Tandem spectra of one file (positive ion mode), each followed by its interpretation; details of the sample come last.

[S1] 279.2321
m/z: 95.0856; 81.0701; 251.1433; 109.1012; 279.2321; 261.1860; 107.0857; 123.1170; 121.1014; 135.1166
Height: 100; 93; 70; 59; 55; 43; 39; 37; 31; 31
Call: Probably FA 18:3, C18H30O2, as [M+H]+. Retention 609 s.

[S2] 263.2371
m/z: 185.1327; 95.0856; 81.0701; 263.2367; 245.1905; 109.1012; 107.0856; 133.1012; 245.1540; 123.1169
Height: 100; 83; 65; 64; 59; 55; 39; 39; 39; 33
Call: The ion is C18H31O+. Retention 613 s.

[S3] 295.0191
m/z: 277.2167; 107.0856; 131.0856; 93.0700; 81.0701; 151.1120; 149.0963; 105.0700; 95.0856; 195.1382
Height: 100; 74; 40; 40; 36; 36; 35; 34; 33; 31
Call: Fragments with one fitting formula: 93.0700 C7H9+, 81.0701 C6H9+. Retention 633 s.

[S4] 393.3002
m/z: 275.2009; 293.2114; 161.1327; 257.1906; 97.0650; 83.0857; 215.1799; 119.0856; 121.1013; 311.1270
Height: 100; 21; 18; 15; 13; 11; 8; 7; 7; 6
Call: Likely formula C24H40O4 ([M+H]+, ion C24H41O4+). Retention 656 s.

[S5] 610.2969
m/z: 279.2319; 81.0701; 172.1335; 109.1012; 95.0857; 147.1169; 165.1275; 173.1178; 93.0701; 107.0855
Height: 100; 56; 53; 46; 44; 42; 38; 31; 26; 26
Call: Candidate ion formulas, none certain: C41H40NO4+ (96% of fragment height); C29H44N3O11+ (96% of fragment height). Fragments with one fitting formula: 172.1335 C9H18NO2+, 109.1012 C8H13+, 81.0701 C6H9+. Retention 690 s.

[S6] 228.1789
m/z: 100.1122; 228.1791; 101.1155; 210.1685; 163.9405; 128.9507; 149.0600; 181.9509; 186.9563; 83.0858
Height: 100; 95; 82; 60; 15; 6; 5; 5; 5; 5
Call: The ion is C12H23N2O2+. The selected precursor is its M+1 isotope peak. Retention 835 s.

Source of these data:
Source given for the study: environmental samples
MS platform: Q Exactive
Material: reef water dissolved organic matter
Setting: coral reef
Project: Moorea2021 Diel PearlJam Recharge
Keywords: Coral reefs, DOM
